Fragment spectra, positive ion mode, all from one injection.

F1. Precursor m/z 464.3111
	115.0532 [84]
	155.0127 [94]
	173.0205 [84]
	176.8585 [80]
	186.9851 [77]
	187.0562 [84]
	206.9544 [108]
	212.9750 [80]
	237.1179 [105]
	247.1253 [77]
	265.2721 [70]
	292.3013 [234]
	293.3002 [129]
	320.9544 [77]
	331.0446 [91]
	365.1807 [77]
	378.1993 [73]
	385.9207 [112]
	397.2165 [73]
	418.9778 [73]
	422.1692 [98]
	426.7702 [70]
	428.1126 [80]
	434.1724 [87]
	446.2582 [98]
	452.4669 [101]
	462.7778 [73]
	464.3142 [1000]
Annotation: Tentative composition C23H47NO6P+. A better scan would help confirm this. RT = 4.8 min

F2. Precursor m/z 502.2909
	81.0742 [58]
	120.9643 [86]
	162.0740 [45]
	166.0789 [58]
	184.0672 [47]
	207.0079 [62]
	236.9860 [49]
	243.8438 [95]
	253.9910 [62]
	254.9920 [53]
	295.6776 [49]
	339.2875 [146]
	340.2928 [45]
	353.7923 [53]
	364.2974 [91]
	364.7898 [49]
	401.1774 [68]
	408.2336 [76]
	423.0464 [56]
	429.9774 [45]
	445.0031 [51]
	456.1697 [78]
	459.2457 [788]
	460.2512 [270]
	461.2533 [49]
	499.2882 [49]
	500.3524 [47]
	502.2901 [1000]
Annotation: A weak lead: LPE 18:1, C23H46NO7P, [M+Na]+. (p = 0.58). RT = 4.5 min.
Peak formulas, by exact mass: 339.2875: C21H39O3+ loss of C2H7NNaO4P | 364.2974: C19H43NO3P+ loss of C4H3NaO4 | 459.2457: C21H41NaO7P+ loss of C2H5N | 502.2901: precursor

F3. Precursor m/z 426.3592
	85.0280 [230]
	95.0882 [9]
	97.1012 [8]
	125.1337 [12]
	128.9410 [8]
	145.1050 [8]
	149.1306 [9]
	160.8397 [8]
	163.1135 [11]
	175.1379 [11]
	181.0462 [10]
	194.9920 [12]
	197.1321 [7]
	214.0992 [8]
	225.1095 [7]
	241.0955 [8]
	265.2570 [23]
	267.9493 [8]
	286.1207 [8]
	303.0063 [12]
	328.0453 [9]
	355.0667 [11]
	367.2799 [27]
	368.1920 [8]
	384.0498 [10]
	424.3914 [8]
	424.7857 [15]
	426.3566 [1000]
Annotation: Composition C25H48NO4+; not identified further. Class: Fatty Acyls. A better scan would help confirm this. (p = 0.95). RT = 5.0 min.
Peak formulas, by exact mass: 85.0280: C4H5O2+ | 426.3566: precursor

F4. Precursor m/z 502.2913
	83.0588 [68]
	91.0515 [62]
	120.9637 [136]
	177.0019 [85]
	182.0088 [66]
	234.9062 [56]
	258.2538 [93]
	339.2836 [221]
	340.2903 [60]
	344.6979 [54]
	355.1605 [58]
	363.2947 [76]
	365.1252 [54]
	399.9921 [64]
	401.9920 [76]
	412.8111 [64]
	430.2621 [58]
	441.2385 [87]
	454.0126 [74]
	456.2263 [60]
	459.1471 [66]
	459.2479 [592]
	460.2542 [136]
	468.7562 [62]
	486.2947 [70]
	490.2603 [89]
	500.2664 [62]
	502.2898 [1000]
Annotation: Tentative composition C23H46NNaO7P+. RT = 4.6 min

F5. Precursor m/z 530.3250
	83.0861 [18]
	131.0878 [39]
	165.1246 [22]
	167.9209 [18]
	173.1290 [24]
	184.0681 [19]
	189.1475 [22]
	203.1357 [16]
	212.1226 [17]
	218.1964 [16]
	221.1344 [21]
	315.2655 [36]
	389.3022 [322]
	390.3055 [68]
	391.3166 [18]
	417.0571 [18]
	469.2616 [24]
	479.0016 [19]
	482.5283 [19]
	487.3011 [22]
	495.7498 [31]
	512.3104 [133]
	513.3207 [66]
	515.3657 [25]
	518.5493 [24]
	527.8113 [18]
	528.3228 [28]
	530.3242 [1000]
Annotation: Composition C27H49NO7P+; not identified further. Class: Glycerophospholipids. A better scan would help confirm this. (p = 0.98). RT = 4.7 min.
Peak formulas, by exact mass: 83.0861: C6H11+ | 189.1475: C10H21O3+ | 389.3022: C25H41O3+ loss of C2H8NO4P | 512.3104: C27H47NO6P+ loss of H2O | 513.3207: C27H48NO6P+• | 530.3242: precursor

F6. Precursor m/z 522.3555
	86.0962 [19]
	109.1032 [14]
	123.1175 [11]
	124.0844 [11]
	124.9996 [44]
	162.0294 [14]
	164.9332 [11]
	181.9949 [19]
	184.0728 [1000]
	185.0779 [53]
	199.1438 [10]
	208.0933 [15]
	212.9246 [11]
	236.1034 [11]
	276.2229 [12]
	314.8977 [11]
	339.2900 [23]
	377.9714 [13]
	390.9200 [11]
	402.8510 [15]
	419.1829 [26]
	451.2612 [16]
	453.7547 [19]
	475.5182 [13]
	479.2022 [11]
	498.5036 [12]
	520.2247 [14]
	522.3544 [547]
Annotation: Composition C26H53NO7P+; not identified further. Class: Glycerophospholipids. A better scan would help confirm this. (p = 0.95). RT = 4.5 min.
Peak formulas, by exact mass: 124.9996: C2H6O4P+ | 184.0728: C5H15NO4P+ | 522.3544: precursor

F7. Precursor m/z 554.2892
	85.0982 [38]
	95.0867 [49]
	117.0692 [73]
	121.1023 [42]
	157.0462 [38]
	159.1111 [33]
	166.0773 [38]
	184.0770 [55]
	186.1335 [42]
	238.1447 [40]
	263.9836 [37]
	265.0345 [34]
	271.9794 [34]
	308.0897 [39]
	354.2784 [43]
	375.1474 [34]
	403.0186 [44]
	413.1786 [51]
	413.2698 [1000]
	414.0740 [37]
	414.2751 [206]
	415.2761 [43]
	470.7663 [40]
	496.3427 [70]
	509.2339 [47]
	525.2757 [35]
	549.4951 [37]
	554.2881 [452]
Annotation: Losses from the precursor: C2H8NO4P to 413.2698. Small ions: 117.0692 C9H9+. RT = 4.3 min

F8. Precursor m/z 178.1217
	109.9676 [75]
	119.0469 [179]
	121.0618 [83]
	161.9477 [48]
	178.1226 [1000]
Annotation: Tentative composition C11H16NO+. A better scan would help confirm this. RT = 4.7 min

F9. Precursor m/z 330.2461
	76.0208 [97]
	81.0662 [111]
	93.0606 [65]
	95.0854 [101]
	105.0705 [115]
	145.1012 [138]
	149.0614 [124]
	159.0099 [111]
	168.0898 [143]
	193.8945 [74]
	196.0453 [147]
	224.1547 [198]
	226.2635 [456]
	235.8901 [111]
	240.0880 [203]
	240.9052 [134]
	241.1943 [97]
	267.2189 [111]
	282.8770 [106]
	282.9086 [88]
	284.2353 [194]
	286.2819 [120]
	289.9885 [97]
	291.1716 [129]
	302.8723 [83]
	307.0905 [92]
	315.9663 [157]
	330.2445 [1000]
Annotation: Small ions: 95.0854 C7H11+. RT = 5.2 min

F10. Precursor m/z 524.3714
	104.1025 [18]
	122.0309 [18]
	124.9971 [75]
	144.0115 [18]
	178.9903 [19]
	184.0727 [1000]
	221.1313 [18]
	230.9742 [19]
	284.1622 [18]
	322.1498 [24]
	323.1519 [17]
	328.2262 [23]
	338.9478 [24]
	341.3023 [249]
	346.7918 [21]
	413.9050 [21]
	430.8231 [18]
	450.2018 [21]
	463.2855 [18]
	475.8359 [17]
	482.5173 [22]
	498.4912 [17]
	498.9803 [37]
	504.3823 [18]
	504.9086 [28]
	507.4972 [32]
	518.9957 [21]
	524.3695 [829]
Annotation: Composition C26H55NO7P+; not identified further. Class: Glycerophospholipids. A better scan would help confirm this. (p = 0.95). RT = 5.2 min.
Peak formulas, by exact mass: 184.0727: C5H15NO4P+ | 341.3023: C21H41O3+ loss of C5H14NO4P | 524.3695: precursor

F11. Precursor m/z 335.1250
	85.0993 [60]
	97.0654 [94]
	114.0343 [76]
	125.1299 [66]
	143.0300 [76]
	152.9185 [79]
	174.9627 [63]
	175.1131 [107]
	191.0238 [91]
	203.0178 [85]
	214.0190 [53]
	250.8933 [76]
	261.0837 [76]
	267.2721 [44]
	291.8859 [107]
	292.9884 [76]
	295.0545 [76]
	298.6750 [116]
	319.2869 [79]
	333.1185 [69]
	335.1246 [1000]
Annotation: Composition C19H20NaO4+; not identified further. This ion alone may not settle the call. RT = 5.0 min

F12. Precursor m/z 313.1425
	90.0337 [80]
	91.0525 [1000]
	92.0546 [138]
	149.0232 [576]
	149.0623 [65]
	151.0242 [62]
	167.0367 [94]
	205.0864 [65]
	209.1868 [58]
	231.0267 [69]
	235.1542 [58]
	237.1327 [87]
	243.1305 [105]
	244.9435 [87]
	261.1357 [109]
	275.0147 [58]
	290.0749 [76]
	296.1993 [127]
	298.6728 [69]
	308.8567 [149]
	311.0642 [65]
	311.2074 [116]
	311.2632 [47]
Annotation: Composition C19H21O4+; not identified further. Some main peaks are unassigned, so the spectrum may be mixed. RT = 5.0 min

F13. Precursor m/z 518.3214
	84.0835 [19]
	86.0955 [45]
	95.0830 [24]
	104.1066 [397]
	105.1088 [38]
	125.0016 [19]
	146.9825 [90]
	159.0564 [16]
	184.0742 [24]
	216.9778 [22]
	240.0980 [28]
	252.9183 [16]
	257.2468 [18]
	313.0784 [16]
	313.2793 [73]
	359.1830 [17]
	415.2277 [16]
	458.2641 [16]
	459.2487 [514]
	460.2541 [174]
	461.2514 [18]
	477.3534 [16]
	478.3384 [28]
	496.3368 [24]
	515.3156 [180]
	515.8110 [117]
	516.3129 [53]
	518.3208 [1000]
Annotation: Composition C24H50NNaO7P+; not identified further. RT = 4.3 min

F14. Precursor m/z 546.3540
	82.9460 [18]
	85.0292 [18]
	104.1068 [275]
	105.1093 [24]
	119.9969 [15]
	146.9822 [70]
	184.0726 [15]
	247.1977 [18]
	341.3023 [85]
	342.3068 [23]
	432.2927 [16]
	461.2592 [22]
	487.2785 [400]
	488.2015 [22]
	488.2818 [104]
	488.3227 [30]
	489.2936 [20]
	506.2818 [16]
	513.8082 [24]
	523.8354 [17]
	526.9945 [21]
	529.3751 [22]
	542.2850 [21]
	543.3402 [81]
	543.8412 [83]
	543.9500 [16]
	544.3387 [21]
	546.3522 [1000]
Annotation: A weak lead: LPC 18:0, C26H54NO7P, [M+Na]+. A better scan would help confirm this. (p = 0.65). RT = 5.3 min.
Peak formulas, by exact mass: 104.1068: C5H14NO+ | 341.3023: C21H41O3+ | 487.2785: C23H45NaO7P+ loss of C3H9N | 489.2936: C23H47NaO7P+ loss of C3H7N | 546.3522: precursor

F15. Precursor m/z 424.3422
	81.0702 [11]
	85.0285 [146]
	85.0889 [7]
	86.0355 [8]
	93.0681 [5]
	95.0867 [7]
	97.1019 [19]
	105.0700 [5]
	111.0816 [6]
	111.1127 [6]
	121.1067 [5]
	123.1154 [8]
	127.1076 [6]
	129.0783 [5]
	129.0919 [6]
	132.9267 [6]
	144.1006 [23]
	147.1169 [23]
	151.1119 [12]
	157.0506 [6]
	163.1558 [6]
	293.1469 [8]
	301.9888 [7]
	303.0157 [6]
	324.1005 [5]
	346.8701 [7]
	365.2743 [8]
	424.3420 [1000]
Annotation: Composition C25H46NO4+; not identified further. A better scan would help confirm this. (p = 0.97). RT = 4.5 min.
Peak formulas, by exact mass: 81.0702: C6H9+ | 85.0285: C4H5O2+ | 123.1154: C9H15+ | 144.1006: C7H14NO2+ | 147.1169: C11H15+ | 151.1119: C10H15O+ | 424.3420: precursor

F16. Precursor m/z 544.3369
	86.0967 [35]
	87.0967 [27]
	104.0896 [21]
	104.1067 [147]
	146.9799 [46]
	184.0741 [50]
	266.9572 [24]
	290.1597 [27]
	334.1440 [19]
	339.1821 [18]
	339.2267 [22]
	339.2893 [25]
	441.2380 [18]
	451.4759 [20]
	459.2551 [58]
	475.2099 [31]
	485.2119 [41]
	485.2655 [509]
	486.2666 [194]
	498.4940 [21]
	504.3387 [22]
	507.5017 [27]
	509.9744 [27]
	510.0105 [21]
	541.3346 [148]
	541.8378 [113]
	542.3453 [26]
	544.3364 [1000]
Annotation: Composition C26H52NNaO7P+; not identified further. A better scan would help confirm this. RT = 4.6 min

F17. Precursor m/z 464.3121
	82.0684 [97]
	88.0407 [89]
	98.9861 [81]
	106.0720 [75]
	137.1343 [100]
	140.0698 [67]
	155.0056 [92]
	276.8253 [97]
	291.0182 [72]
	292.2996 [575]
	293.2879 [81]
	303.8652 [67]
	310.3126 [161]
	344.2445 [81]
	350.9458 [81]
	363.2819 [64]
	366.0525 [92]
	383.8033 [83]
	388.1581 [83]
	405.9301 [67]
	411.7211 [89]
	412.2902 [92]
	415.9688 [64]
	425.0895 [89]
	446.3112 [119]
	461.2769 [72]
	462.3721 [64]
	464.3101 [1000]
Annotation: Tentative composition C23H47NO6P+. A better scan would help confirm this. RT = 4.8 min

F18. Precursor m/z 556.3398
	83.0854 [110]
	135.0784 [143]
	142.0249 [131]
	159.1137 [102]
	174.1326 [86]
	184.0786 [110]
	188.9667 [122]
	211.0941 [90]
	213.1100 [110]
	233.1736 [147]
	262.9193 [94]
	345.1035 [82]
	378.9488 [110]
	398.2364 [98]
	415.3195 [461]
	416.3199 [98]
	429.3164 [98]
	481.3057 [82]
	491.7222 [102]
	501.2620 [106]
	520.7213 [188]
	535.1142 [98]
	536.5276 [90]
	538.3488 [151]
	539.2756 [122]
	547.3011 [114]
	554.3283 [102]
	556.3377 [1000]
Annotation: Tentative composition C29H51NO7P+. RT = 5.2 min

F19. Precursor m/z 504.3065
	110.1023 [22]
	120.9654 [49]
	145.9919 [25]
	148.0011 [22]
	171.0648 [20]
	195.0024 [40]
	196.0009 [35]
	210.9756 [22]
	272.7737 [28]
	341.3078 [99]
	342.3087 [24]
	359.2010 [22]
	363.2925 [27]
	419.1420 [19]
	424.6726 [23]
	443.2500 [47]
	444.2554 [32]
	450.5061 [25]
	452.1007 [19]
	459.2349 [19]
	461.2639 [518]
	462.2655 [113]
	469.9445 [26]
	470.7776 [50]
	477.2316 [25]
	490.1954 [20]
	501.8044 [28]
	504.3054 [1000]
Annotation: Composition C23H48NNaO7P+; not identified further. A better scan would help confirm this. RT = 5.3 min

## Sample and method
Organism or sample type: Mus musculus
MS platform: Bruker impact HD (Q-TOF)
Study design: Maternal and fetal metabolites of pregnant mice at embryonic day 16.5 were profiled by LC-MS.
Time: embryonic day 16.5
Study: Maternal and fetal metabolites GF/SPF E16.5 (mouse)
Keywords: Fetomaternal, Germ-Free, Pregnancy, Microbiome
Repository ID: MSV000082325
